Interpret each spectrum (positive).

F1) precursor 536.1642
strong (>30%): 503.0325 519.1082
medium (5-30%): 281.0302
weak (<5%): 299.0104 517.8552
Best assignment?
Likely siloxane background ion. This scan alone may not settle the call. Confidence 0.93. Eluted at 1123 s.

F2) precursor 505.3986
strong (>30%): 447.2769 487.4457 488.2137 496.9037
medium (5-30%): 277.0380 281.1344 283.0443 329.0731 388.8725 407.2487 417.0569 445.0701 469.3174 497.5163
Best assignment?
Tentative composition C30H53N2O4+. This scan alone may not settle the call. Some main peaks are unassigned, so the spectrum may be mixed. Eluted at 1129 s.

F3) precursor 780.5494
strong (>30%): 146.9817 [C2H5NaO4P+] 575.5032 [C37H67O4+] 597.4848
medium (5-30%): 465.2372 [C23H39NaO6P+] 721.4775 [C39H71NaO8P+ (loss of C3H9N)] 780.5506 [C42H80NNaO8P+ (precursor)]
weak (<5%): 441.2379
What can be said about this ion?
Likely formula C42H80NO8P ([M+Na]+, ion C42H80NNaO8P+). Confidence 0.83. Eluted at 1139 s.

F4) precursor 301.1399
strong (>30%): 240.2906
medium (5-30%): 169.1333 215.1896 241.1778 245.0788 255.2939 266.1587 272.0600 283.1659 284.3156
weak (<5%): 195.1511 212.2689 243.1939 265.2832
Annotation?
Composition C16H22NaO4+; not identified further. Another ion of the same compound would help confirm this. Eluted at 1143 s.

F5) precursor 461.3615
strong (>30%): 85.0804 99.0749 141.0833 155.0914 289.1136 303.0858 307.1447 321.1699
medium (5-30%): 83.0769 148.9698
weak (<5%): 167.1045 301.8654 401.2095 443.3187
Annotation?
Tentative composition C29H49O4+. This scan alone may not settle the call. Some main peaks are unassigned, so the spectrum may be mixed. Eluted at 1159 s.

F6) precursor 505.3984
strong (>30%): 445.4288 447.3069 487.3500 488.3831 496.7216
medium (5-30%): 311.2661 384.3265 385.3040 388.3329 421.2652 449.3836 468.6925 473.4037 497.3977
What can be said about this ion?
Tentative composition C30H53N2O4+. This scan alone may not settle the call. Eluted at 1173 s.

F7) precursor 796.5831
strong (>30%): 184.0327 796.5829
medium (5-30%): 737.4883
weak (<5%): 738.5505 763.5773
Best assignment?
Composition C45H83NO8P+; not identified further. This scan alone may not settle the call. Eluted at 1182 s.

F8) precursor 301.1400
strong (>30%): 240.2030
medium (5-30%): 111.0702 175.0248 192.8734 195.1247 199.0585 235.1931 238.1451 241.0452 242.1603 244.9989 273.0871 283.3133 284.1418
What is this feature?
Composition C16H22NaO4+; not identified further. Another ion of the same compound would help confirm this. Eluted at 1184 s.

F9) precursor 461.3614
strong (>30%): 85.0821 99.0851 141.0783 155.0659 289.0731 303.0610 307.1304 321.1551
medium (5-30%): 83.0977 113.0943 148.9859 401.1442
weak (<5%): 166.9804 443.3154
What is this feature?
Composition C29H49O4+; not identified further. This scan alone may not settle the call. Some main peaks are unassigned, so the spectrum may be mixed. Eluted at 1186 s.

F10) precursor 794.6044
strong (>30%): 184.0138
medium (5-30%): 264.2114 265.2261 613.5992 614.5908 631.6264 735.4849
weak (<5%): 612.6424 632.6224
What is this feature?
Probably PC O-38:5, C46H84NO7P, as [M+H]+. Another ion of the same compound would help confirm this. Confidence 0.80. Eluted at 1199 s.

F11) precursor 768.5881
strong (>30%): 184.0303
medium (5-30%): 264.2183 587.6110 [C41H79O+] 588.6649 605.6290 709.5132
weak (<5%): 265.2556 586.5573 606.6400 627.5118 708.4716 751.3453
Best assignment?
Probably PC O-36:4, C44H82NO7P, as [M+H]+. Confidence 0.71. Eluted at 1202 s.

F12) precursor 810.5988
strong (>30%): 184.0148 [C7H7NO3P+]
medium (5-30%): 478.3080 [C27H45NO4P+] 554.2744 772.5342
weak (<5%): 479.2643 774.6797 793.5553 810.6029 [C46H85NO8P+ (precursor)]
Annotation?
Probably PC 38:4, C46H84NO8P, as [M+H]+. Confidence 0.71. Eluted at 1210 s.

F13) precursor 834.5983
strong (>30%): 184.0073
medium (5-30%): 478.2921 [C23H45NO7P+] 504.3138 552.2221 578.2176 798.5096
weak (<5%): 546.3102 802.5469
What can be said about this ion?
Tentatively the lipid PC 40:6 (C48H84NO8P, [M+H]+). This scan alone may not settle the call. Confidence 0.66. Eluted at 1217 s.

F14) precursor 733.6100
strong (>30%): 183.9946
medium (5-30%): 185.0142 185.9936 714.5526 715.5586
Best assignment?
Tentative composition C42H86O7P+. This scan alone may not settle the call. Some main peaks are unassigned, so the spectrum may be mixed. Eluted at 1226 s.

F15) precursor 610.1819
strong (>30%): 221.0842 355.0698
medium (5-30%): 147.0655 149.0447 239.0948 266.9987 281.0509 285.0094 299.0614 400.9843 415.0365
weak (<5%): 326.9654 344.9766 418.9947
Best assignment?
Low-mass fragments fit 149.0447 C5H9O5+, 147.0655 C6H11O4+. Eluted at 1227 s.

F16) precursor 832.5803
strong (>30%): 146.9817 [C2H5NaO4P+] 649.5164
medium (5-30%): 341.3050 [C21H41O3+] 627.5342 [C41H71O4+] 773.5084 [C43H75NaO8P+ (loss of C3H9N)]
weak (<5%): 489.2375 [C25H39NaO6P+] 650.5236 832.5814 [C46H84NNaO8P+ (precursor)]
What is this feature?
Tentatively the lipid PC 38:4 (C46H84NO8P, [M+Na]+). Confidence 0.50. Eluted at 1234 s.

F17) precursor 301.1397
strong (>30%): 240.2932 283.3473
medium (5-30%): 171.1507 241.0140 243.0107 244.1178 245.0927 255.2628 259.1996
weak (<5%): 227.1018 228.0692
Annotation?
Tentative composition C16H22NaO4+. This scan alone may not settle the call. Eluted at 1254 s.

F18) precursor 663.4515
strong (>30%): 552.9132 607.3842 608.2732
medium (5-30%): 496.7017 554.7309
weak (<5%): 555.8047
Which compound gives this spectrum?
Composition C42H64O4P+; not identified further. This scan alone may not settle the call. Some main peaks are unassigned, so the spectrum may be mixed. Eluted at 1262 s.

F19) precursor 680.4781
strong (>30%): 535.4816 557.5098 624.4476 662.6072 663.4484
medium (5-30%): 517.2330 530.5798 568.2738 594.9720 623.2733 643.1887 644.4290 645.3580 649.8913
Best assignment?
Tentative composition C42H67NO4P+. Another ion of the same compound would help confirm this. Eluted at 1264 s.

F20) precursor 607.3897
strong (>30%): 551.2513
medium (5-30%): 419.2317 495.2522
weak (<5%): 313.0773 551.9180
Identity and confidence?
Tentative composition C38H56O4P+. This scan alone may not settle the call. Some main peaks are unassigned, so the spectrum may be mixed. Eluted at 1274 s.

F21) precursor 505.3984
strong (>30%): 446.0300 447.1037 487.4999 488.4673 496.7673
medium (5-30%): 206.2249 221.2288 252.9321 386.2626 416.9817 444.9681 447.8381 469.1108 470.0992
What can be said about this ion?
Tentative composition C30H53N2O4+. This scan alone may not settle the call. Some main peaks are unassigned, so the spectrum may be mixed. Eluted at 1294 s.

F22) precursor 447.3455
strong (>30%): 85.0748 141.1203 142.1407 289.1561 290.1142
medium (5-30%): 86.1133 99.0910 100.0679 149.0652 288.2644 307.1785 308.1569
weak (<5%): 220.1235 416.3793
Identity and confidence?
Tentative composition C28H47O4+. This scan alone may not settle the call. Some main peaks are unassigned, so the spectrum may be mixed. Eluted at 1298 s.

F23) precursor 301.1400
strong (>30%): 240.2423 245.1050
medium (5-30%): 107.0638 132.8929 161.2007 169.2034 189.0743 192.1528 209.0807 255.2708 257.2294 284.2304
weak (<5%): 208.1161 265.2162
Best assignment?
Tentative composition C16H22NaO4+. This scan alone may not settle the call. Eluted at 1300 s.

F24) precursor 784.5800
strong (>30%): 146.9818 [C2H5NaO4P+] 579.5342 [C37H71O4+] 601.5162 [C37H70NaO4+] 725.5074 [C39H75NaO8P+ (loss of C3H9N)] 784.5817 [C42H84NNaO8P+ (precursor)]
weak (<5%): 441.2373 [C21H39NaO6P+]
What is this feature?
Tentative composition C42H84NNaO8P+. Confidence 0.63. Eluted at 1313 s.

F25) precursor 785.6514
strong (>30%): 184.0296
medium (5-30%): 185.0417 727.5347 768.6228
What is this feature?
Tentative composition C45H90N2O6P+. This scan alone may not settle the call. Eluted at 1316 s.

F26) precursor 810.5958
strong (>30%): 146.9817 [C2H5NaO4P+] 605.5503 [C39H73O4+] 627.5316 [C39H72NaO4+]
medium (5-30%): 467.2534 [C23H41NaO6P+] 751.5240 [C41H77NaO8P+ (loss of C3H9N)] 810.5973 [C44H86NNaO8P+ (precursor)]
weak (<5%): 184.0733 265.2524 469.2686
What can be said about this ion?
Composition C44H86NNaO8P+; not identified further. This scan alone may not settle the call. Confidence 0.91. Eluted at 1321 s.

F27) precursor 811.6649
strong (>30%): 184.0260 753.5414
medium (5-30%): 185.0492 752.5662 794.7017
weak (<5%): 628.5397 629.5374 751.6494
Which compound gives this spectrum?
Tentative composition C47H92N2O6P+. This scan alone may not settle the call. Eluted at 1323 s.

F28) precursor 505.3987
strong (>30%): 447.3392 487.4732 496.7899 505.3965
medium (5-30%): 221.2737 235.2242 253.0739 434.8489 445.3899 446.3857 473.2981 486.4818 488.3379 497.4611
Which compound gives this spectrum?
Tentative composition C30H53N2O4+. This scan alone may not settle the call. Some main peaks are unassigned, so the spectrum may be mixed. Eluted at 1325 s.

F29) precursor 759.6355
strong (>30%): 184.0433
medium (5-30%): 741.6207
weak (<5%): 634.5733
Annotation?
Probably PE-Cer 41:1;O2, C43H87N2O6P, as [M+H]+. Confidence 0.80. Eluted at 1327 s.

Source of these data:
Organism or sample type: Homo sapiens
Acquired on: LTQ Velos ETD
Preparation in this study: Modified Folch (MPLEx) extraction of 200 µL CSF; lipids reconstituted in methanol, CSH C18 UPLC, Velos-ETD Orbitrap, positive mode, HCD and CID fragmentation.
Sample metadata: clinical group: reference population (no known metabolic disease); method: lipidomics LC-MS/MS positive mode; material: cerebrospinal fluid
Title: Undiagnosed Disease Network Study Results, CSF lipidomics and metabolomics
